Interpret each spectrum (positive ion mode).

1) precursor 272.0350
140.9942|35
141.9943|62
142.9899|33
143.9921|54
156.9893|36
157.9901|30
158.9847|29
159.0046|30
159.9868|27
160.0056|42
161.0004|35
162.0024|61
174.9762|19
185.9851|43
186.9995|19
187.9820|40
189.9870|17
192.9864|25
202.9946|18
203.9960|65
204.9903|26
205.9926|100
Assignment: Reads as calcium adduct ion (CaC5H16N2O6S+). Estimated probability 0.51. Retention 59 s.

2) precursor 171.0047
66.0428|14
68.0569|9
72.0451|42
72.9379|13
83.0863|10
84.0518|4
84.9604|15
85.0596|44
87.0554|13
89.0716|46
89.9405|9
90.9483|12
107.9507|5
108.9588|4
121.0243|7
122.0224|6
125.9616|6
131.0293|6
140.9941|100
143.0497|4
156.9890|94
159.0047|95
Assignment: Mass differences fit CH2O to 140.9941. Retention 60 s.

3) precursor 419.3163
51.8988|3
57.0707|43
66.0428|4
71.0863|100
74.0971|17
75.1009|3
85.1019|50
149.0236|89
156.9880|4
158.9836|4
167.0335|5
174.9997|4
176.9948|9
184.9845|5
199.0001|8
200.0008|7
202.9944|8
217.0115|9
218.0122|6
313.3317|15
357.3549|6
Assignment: Ion formula probably C26H43O4+. The call may need more than this one scan. Estimated probability 0.77. Retention 61 s.
Fragment ions: 149.0236 C8H5O3+ | 85.1019 C6H13+ | 71.0863 C5H11+ | 57.0707 C4H9+

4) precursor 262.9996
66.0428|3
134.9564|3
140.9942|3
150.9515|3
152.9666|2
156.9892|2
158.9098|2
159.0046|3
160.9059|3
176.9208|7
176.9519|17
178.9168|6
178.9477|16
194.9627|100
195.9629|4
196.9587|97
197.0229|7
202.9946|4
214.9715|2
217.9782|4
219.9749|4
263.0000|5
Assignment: Reads as inorganic or metal-containing ion. Estimated probability 0.65. Retention 61 s.

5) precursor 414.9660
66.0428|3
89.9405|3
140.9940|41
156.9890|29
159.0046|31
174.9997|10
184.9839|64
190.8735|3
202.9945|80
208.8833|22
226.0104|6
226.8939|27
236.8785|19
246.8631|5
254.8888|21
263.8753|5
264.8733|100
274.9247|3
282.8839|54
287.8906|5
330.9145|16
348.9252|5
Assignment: Reads as inorganic or metal-containing ion. Estimated probability 0.80. Retention 62 s.

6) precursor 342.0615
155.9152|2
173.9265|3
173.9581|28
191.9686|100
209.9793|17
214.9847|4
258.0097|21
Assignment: Reads as inorganic or metal-containing ion. Estimated probability 0.80. Retention 63 s.

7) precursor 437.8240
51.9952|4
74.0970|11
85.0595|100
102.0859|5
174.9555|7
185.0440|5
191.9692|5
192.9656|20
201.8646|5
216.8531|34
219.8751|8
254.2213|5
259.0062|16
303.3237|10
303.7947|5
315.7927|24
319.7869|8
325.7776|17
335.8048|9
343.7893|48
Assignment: Reads as inorganic or metal-containing ion. Estimated probability 0.65. Retention 65 s.

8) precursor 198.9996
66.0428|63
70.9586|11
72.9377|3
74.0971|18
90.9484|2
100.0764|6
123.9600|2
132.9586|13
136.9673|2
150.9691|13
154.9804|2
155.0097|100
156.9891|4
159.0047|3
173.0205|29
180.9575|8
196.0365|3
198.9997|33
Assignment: Mass differences fit CO2 to 155.0097. Retention 67 s.

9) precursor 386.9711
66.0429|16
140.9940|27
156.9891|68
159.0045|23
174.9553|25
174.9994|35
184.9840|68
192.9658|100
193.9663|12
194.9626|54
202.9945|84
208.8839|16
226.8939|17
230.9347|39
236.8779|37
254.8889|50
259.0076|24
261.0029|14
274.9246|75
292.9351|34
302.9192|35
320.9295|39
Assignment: Reads as inorganic or metal-containing ion. Estimated probability 0.65. Retention 67 s.

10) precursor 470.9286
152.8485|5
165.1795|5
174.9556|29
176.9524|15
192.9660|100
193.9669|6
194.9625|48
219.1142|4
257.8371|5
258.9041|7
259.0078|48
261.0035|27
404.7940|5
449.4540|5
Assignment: Reads as inorganic or metal-containing ion. Estimated probability 0.80. Retention 69 s.

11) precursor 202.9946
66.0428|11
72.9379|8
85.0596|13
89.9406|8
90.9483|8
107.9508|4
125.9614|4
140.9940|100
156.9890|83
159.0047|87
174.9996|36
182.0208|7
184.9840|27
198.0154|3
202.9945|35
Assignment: Mass differences fit H2O to 184.9840, CO to 174.9996, CO2 to 159.0047, CH2O2 to 156.9890. Retention 69 s.

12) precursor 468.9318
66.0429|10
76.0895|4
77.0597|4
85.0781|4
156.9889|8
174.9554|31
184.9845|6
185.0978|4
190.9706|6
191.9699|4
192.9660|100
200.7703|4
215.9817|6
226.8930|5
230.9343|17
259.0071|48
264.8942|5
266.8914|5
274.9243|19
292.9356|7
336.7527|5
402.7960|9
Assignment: Reads as inorganic or metal-containing ion. Estimated probability 0.65. Retention 70 s.

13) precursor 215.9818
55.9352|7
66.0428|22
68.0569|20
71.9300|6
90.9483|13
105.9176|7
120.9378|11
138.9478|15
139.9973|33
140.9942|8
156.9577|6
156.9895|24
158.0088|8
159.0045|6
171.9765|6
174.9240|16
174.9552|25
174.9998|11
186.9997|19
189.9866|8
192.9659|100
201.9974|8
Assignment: Reads as inorganic or metal-containing ion. This scan alone may not settle the call. Estimated probability 0.78. Retention 70 s.

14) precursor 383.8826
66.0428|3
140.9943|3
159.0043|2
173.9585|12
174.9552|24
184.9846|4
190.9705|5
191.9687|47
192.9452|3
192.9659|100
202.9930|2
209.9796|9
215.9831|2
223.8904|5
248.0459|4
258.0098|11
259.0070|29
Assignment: Reads as inorganic or metal-containing ion. Estimated probability 0.65. Retention 71 s.

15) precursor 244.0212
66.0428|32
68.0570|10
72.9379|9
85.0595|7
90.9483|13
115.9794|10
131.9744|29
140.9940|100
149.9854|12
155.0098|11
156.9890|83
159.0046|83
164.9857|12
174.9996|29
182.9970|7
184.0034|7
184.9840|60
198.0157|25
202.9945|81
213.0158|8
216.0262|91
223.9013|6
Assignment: Mass differences fit CO to 216.0262, CH2O2 to 198.0157. Retention 73 s.

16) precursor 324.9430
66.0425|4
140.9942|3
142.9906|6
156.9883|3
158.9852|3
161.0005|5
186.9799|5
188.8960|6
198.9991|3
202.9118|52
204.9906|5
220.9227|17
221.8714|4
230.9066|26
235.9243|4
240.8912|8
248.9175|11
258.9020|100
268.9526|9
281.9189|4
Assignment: Reads as inorganic or metal-containing ion. Estimated probability 0.65. Retention 74 s.

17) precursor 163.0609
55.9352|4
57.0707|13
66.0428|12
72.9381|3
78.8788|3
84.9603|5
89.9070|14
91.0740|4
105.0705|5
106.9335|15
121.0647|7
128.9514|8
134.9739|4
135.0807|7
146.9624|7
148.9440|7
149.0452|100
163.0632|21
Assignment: Reads as siloxane background ion. Estimated probability 0.95. Retention 76 s.

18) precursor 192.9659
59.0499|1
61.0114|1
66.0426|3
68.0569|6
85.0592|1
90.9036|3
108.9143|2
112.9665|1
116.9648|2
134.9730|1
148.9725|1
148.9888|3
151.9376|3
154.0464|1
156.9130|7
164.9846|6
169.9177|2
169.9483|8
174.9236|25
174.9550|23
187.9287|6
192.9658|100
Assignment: Reads as inorganic or metal-containing ion. Estimated probability 0.80. Retention 82 s.

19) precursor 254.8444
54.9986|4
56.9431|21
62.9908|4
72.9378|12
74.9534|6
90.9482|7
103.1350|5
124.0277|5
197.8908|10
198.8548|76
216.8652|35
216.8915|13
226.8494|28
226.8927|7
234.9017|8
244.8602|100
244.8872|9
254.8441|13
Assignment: Reads as inorganic or metal-containing ion. Estimated probability 0.80. Retention 86 s.

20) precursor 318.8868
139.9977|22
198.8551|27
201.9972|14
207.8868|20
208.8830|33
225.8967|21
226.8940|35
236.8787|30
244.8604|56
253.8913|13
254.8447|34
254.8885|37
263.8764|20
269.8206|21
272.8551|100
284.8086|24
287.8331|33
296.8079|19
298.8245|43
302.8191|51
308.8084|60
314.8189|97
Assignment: Reads as inorganic or metal-containing ion. Estimated probability 0.80. Retention 87 s.

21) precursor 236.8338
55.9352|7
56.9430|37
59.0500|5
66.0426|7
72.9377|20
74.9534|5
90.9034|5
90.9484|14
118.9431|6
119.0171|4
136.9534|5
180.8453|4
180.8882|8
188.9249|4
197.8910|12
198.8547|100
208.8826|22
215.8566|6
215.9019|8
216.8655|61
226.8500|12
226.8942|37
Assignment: Reads as inorganic or metal-containing ion. Estimated probability 0.80. Retention 88 s.

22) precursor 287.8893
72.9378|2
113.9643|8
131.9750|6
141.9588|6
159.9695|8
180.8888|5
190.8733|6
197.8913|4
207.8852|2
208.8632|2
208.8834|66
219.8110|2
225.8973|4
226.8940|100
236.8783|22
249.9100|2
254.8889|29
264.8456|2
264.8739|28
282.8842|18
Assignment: Reads as inorganic or metal-containing ion. Estimated probability 0.80. Retention 89 s.

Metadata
Acquired on: Q Exactive HF
Run type: standard
Title: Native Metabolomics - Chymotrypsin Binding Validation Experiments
Keywords: Native Metabolomics, Protease Binder, Protein-Metabolite Interaction
Repository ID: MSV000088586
